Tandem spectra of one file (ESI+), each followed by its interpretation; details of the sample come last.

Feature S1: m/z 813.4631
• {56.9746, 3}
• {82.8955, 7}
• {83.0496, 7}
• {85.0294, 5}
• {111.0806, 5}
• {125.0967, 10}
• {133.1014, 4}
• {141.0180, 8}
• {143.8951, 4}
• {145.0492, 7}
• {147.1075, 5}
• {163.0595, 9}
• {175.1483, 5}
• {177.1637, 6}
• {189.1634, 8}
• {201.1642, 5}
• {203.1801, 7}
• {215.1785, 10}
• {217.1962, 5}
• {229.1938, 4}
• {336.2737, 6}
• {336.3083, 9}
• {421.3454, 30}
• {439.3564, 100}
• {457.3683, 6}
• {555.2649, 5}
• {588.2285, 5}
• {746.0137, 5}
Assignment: Assigned ions: 439.3564 C30H47O2+, 421.3454 C30H45O+, 215.1785 C16H23+. Tentatively Kudzusaponin SA1, CC1(C)CC2C3=CCC4C5(C)CCC(OC6OC(C(=O)O)C(O)C(O)C6OC6OC(CO)C(O)C(O)C6O)C(C)(CO)C5CCC4(C)C3(C)CCC2(C)C(O)C1O or a related isomer (C42H68O15, [M+H]+). It comes off at 6.5 min.

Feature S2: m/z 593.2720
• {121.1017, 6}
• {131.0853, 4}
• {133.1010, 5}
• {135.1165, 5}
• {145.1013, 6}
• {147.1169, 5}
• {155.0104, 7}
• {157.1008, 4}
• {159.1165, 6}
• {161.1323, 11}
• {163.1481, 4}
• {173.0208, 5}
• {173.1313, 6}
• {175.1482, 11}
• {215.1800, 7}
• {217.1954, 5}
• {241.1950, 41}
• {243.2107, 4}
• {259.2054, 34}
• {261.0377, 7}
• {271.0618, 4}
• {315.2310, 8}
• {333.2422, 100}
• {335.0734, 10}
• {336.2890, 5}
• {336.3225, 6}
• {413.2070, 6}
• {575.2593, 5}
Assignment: Likely the lipid LPI 18:4 (C27H45O12P, [M+H]+). It comes off at 6.5 min.

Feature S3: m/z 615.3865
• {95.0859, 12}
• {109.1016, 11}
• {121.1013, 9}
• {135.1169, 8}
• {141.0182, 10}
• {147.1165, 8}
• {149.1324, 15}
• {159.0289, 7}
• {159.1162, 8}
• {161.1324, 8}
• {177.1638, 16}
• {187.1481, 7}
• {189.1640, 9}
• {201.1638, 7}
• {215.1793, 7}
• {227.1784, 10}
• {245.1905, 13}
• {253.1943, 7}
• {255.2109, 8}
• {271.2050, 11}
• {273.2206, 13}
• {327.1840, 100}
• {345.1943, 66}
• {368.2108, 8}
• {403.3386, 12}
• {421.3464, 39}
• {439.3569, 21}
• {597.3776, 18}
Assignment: Neutral losses: H2O to 597.3776, C6H8O6 to 439.3569. Small ions: 161.1324 C12H17+, 159.1162 C12H15+, 149.1324 C11H17+, 147.1165 C11H15+, 135.1169 C10H15+, 121.1013 C9H13+, 109.1016 C8H13+, 95.0859 C7H11+. It comes off at 6.5 min.

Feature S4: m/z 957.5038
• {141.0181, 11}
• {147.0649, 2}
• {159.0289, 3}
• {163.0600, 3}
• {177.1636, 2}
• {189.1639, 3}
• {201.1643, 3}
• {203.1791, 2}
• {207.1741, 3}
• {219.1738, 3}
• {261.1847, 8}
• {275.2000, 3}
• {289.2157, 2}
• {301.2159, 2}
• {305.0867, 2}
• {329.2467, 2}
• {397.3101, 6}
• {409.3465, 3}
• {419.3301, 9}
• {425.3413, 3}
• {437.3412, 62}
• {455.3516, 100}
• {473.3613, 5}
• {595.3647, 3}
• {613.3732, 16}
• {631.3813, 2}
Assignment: Fragments: 613.3732 C36H53O8+, 455.3516 C30H47O3+, 437.3412 C30H45O2+, 141.0181 C6H5O4+. C48H77O19+; most likely C48H76O19 as [M+H]+. No structure assigned. It comes off at 6.6 min.

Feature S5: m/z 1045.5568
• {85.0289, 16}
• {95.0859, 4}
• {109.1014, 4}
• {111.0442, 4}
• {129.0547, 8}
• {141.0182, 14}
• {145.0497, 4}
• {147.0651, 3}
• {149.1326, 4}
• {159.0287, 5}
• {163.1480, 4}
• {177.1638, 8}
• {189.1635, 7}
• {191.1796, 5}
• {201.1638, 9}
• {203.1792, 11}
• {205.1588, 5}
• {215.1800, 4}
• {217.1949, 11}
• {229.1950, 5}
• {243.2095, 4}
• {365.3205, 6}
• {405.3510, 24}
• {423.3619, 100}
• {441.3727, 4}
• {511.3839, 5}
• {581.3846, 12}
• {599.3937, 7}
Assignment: Assigned ions: 423.3619 C30H47O+, 405.3510 C30H45+. C52H85O21+; most likely C52H84O21 as [M+H]+. No structure assigned. It comes off at 6.6 min.

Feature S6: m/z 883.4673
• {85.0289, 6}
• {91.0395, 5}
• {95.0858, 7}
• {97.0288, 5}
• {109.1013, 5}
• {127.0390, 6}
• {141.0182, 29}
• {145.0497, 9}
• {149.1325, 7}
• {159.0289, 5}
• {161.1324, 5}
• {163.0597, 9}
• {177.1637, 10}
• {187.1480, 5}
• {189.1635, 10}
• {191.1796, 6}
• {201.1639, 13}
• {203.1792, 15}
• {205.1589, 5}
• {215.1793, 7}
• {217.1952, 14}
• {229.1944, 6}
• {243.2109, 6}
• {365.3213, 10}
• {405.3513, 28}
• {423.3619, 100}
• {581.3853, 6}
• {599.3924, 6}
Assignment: C45H71O17+; most likely C45H70O17 as [M+H]+. No structure assigned. It comes off at 6.6 min.

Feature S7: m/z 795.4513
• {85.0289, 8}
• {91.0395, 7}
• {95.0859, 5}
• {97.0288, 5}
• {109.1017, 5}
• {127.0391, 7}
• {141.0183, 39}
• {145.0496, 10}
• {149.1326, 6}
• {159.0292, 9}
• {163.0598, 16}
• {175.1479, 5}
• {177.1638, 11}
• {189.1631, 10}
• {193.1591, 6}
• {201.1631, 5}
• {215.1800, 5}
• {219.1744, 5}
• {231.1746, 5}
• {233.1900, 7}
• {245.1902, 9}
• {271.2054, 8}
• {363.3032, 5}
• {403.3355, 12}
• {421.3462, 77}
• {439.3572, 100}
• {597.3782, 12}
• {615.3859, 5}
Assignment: C42H67O14+; most likely C42H66O14 as [M+H]+. No structure assigned. It comes off at 6.6 min.
Chance of each structure for C42H66O14 [M+H]+: CC1(C)CC(=O)C2(C)CCC3(C)C(=CCC4C5(C)CCC(OC6OC(C(=O)O)C(O)C(O)C6OC6OC(CO)C(O)C(O)C6O)C(C)(CO)C5CCC43C)C2C1: 0.11; none of these: 0.89

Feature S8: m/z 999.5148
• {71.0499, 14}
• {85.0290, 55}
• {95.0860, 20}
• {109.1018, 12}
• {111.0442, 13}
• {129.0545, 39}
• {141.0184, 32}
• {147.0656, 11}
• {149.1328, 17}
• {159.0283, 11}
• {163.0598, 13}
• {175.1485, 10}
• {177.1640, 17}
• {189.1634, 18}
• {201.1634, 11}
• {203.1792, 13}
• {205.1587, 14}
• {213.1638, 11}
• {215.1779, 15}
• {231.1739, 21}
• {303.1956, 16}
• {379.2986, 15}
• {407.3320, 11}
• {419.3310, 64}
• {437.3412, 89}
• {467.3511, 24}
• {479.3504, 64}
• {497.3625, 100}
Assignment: Assigned ions: 497.3625 C32H49O4+, 479.3504 C32H47O3+, 437.3412 C30H45O2+, 419.3310 C30H43O+, 129.0545 C6H9O3+, 85.0290 C4H5O2+. C50H79O20+; most likely C50H78O20 as [M+H]+. No structure assigned. Likely class: Prenol lipids. It comes off at 6.7 min.
Chance of each structure for C50H78O20 [M+H]+: CC(=O)OC1CC(C)(C=O)CC2C3=CCC4C5(C)CCC(OC6OC(C(=O)O)C(O)C(O)C6OC6OC(CO)C(O)C(O)C6OC6OC(C)C(O)C(O)C6O)C(C)(CO)C5CCC4(C)C3(C)CCC12C: 0.06; CC(=O)OCC1(C)CC(=O)C2(C)CCC3(C)C(=CCC4C5(C)CCC(OC6OC(C(=O)O)C(O)C(O)C6OC6OC(CO)C(O)C(O)C6OC6OC(C)C(O)C(O)C6O)C(C)(CO)C5CCC43C)C2C1 (in silico): 0.06; CC(=O)OC1CC(C)(C(=O)O)CC2C3=CCC4C5(C)CCC(OC6OC(C(=O)O)C(O)C(O)C6OC6OC(CO)C(O)C(O)C6OC6OC(C)C(O)C(O)C6O)C(C)(C)C5CCC4(C)C3(C)CCC12C: 0.03; none of these: 0.85

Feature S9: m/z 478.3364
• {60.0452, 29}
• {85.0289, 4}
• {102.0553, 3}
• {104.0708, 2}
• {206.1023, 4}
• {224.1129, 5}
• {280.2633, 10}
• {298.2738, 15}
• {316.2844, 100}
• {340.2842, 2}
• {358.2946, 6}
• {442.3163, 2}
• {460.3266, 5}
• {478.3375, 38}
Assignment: Neutral losses: C6H10O5 to 316.2844, C6H12O6 to 298.2738. Tentatively the lipid HexCer 18:0;O2 (C24H47NO8, [M+H]+). It comes off at 6.7 min.

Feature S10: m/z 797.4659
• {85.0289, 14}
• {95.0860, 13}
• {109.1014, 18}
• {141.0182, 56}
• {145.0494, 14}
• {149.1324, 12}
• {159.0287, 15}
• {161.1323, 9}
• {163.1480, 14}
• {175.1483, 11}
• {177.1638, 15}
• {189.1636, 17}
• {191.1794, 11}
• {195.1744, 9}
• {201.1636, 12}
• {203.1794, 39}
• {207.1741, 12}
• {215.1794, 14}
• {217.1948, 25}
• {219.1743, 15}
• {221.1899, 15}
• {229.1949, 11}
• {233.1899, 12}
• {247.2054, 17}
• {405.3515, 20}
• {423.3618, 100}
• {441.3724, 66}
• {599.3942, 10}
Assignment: Tentatively Soyasaponin III, CC1(C)CC(O)C2(C)CCC3(C)C(=CCC4C5(C)CCC(OC6OC(C(=O)O)C(O)C(O)C6OC6OC(CO)C(O)C(O)C6O)C(C)(CO)C5CCC43C)C2C1 or a related isomer (C42H68O14, [M+H]+). It comes off at 6.7 min.
Chance of each structure for C42H68O14 [M+H]+: Soyasaponin III, CC1(C)CC(O)C2(C)CCC3(C)C(=CCC4C5(C)CCC(OC6OC(C(=O)O)C(O)C(O)C6OC6OC(CO)C(O)C(O)C6O)C(C)(CO)C5CCC43C)C2C1: 0.29; none of these: 0.71

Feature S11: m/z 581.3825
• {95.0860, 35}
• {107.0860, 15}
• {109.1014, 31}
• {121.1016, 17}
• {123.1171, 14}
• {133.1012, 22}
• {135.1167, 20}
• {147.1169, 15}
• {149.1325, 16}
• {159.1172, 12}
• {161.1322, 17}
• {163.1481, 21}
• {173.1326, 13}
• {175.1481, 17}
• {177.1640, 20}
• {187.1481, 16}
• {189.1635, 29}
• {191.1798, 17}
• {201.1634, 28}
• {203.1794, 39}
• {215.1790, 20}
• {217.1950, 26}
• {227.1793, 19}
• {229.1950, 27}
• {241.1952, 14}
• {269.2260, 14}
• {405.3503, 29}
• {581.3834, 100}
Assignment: Neutral losses: C6H8O6 to 405.3503. Best ion formula, uncertain: C36H53O6+. It comes off at 6.7 min.

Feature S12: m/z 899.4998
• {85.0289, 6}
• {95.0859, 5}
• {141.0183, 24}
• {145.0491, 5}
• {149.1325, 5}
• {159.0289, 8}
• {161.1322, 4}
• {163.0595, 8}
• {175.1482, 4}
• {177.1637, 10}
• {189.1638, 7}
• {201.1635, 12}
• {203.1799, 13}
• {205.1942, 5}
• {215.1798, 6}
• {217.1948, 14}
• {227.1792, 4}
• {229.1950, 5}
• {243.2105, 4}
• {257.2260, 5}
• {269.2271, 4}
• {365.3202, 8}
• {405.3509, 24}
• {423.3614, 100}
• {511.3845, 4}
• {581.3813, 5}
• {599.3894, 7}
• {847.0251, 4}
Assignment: C46H75O17+; most likely C46H74O17 as [M+H]+. No structure assigned. It comes off at 6.8 min.

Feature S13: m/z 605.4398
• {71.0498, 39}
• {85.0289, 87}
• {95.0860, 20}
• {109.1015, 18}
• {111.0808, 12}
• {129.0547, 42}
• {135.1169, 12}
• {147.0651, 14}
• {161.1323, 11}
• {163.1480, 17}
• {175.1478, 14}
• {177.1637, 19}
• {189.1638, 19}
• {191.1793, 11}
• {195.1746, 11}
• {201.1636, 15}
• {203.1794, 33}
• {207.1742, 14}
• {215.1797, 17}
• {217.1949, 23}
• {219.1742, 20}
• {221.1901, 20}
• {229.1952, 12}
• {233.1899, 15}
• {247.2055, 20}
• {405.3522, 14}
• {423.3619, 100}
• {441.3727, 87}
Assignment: Assigned ions: 441.3727 C30H49O2+, 423.3619 C30H47O+, 203.1794 C15H23+, 129.0547 C6H9O3+, 85.0289 C4H5O2+, 71.0498 C4H7O+. C36H61O7+; most likely C36H60O7 as [M+H]+. No structure assigned. It comes off at 6.9 min.

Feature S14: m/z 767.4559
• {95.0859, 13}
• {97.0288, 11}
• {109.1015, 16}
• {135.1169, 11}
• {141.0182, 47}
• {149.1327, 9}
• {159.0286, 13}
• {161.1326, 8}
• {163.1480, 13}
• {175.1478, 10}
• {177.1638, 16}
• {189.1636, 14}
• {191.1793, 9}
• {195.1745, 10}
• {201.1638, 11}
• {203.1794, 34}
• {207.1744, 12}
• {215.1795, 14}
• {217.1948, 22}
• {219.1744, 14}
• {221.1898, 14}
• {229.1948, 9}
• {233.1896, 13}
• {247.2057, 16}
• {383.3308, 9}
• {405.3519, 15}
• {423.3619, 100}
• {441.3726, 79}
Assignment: Likely Soyasaponin IV, CC1(C)CC(O)C2(C)CCC3(C)C(=CCC4C5(C)CCC(OC6OC(C(=O)O)C(O)C(O)C6OC6OCC(O)C(O)C6O)C(C)(CO)C5CCC43C)C2C1 or a close isomer (C41H66O13, [M+H]+). It comes off at 6.9 min.
Chance of each structure for C41H66O13 [M+H]+: Soyasaponin IV, CC1(C)CC(O)C2(C)CCC3(C)C(=CCC4C5(C)CCC(OC6OC(C(=O)O)C(O)C(O)C6OC6OCC(O)C(O)C6O)C(C)(CO)C5CCC43C)C2C1: 0.14; none of these: 0.86

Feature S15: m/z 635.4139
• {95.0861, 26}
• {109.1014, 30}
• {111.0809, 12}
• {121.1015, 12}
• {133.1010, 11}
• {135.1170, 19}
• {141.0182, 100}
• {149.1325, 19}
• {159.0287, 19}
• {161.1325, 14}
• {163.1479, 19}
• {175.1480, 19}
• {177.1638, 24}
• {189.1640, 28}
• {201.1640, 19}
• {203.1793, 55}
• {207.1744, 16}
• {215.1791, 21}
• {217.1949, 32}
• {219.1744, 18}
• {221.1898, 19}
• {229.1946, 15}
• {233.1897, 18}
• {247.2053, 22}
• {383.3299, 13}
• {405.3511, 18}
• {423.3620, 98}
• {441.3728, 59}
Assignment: C36H59O9+; most likely C36H58O9 as [M+H]+. No structure assigned. It comes off at 7.0 min.
Chance of each structure for C36H58O9 [M+H]+: soyasapogenol B 3-O-beta-glucuronide, CC1(C)CC(O)C2(C)CCC3(C)C(=CCC4C5(C)CCC(OC6OC(C(=O)O)C(O)C(O)C6O)C(C)(CO)C5CCC43C)C2C1: 0.17; none of these: 0.83

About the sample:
Source: Robinia viscosa
MS platform: Orbitrap Fusion
Study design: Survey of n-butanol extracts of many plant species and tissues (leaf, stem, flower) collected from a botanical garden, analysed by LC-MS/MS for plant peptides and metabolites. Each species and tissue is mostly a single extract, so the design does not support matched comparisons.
Setting: botanical garden, adult live plants
Project: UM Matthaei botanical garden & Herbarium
